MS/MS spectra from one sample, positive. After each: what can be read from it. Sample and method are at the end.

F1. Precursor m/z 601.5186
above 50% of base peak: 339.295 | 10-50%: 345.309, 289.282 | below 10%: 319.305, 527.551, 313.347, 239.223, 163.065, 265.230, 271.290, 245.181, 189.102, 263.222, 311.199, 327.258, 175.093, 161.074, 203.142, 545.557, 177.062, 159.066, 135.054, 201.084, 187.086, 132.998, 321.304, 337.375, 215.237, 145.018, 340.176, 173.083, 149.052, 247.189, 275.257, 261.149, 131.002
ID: Ion formula probably C39H69O4+. Much of the strong signal is not assigned to this ion. tR 972 s.

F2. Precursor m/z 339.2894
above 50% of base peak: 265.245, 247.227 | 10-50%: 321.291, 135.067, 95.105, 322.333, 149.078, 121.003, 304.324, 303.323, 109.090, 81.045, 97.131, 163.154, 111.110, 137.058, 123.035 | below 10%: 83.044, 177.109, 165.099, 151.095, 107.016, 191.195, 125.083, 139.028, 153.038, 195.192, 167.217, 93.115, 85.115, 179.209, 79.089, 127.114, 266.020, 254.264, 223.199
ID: The ion is C21H39O3+. A better scan would help confirm this. Much of the strong signal is not assigned to this ion. tR 985 s.

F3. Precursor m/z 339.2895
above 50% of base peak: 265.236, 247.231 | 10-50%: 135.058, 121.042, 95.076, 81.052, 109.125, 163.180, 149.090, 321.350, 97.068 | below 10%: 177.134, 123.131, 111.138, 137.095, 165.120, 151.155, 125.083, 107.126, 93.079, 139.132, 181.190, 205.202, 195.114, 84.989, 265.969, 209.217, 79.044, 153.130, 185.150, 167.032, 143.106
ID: The ion is C21H39O3+. A better scan would help confirm this. Much of the strong signal is not assigned to this ion. tR 967 s.

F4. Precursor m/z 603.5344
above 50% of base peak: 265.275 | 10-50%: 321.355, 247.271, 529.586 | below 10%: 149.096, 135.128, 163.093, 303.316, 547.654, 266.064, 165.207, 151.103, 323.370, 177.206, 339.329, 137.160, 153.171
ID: Ion formula probably C39H71O4+. A better scan would help confirm this. Much of the strong signal is not assigned to this ion. tR 1037 s.

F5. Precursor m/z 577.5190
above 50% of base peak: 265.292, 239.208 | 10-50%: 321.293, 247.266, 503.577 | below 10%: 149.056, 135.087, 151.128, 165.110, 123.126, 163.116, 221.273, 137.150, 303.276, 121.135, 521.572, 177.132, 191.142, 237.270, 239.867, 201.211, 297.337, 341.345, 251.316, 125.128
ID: The ion is C37H69O4+. A better scan would help confirm this. Much of the strong signal is not assigned to this ion. tR 1016 s.

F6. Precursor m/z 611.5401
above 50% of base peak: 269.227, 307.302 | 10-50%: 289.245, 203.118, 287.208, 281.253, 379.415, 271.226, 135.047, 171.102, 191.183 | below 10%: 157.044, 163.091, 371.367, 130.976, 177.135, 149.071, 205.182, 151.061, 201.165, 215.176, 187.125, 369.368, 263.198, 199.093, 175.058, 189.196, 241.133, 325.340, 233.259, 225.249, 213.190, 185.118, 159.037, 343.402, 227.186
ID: Ion formula probably C41H71O3+. tR 999 s.

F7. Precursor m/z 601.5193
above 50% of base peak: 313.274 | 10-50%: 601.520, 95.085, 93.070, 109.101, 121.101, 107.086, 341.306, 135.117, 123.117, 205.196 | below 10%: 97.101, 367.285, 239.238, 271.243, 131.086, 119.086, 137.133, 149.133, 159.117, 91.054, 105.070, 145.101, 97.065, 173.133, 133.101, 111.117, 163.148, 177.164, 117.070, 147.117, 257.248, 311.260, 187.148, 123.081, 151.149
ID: Ion formula probably C39H69O4+. tR 1012 s.

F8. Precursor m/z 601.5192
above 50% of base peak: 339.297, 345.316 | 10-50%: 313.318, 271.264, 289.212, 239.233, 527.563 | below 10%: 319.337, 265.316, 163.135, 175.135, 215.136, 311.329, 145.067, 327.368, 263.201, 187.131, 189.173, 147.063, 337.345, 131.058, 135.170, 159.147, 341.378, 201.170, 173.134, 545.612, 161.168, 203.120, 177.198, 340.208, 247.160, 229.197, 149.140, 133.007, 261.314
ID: Ion formula probably C39H69O4+. Much of the strong signal is not assigned to this ion. tR 982 s.

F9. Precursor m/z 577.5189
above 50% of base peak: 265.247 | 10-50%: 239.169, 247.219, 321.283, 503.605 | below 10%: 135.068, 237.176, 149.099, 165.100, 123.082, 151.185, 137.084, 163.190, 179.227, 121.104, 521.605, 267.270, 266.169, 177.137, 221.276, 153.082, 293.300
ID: The ion is C37H69O4+. A better scan would help confirm this. Much of the strong signal is not assigned to this ion. tR 1032 s.

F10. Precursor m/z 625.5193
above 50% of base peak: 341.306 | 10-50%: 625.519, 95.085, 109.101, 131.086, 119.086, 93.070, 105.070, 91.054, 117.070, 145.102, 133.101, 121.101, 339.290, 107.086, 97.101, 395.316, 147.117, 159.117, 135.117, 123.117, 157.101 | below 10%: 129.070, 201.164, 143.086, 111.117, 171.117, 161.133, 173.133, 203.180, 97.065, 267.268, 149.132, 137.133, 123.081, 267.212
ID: Ion formula probably C41H69O4+. tR 979 s.

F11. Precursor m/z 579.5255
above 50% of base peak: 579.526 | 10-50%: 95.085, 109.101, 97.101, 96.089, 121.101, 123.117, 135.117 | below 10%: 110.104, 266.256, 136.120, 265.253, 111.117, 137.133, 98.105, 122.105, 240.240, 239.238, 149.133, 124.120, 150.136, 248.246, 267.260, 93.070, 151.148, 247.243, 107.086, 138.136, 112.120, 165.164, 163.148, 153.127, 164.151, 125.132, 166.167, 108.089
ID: Ion formula probably C37H69O4+. tR 1030 s.

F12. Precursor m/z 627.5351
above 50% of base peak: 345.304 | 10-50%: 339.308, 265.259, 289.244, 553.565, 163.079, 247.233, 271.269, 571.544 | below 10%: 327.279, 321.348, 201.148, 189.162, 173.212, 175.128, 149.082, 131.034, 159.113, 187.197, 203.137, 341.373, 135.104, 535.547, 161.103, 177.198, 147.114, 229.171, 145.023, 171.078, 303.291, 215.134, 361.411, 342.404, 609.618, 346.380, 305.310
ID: The ion is C41H71O4+. A better scan would help confirm this. Much of the strong signal is not assigned to this ion. tR 990 s.

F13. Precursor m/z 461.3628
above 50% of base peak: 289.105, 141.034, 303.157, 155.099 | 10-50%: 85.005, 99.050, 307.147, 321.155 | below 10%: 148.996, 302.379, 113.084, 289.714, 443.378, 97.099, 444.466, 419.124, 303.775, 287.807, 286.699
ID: Ion formula probably C29H49O4+. A better scan would help confirm this. Much of the strong signal is not assigned to this ion. tR 1014 s.

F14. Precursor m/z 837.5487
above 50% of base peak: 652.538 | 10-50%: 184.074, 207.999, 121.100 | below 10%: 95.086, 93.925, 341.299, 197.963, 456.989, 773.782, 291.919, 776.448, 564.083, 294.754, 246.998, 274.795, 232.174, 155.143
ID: Ion formula probably C46H79NO10P+. What was isolated is the M+1 isotope of that ion. tR 1029 s.

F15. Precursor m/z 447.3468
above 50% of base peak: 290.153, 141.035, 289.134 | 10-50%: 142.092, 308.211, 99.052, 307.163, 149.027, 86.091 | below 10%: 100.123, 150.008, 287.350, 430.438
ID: Ion formula probably C28H47O4+. Much of the strong signal is not assigned to this ion. tR 996 s.

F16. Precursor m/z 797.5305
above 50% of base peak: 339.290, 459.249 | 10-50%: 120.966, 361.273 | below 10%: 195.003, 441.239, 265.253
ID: Ion formula probably C42H79NaO10P+. tR 965 s.

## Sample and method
Species: Homo sapiens
Instrument: LTQ Orbitrap Velos
Study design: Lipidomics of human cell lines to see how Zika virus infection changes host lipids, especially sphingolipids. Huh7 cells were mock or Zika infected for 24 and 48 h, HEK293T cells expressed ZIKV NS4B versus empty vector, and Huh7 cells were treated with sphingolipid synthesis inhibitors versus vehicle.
Sample metadata: strain: HEK293T cell line; method: positive ion mode lipidomics, LC-MS/MS; material: cultured cells (lipid extract); genotype: ZIKV NS4B expression
Data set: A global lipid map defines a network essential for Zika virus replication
Keywords: lipidomics, Zika virus
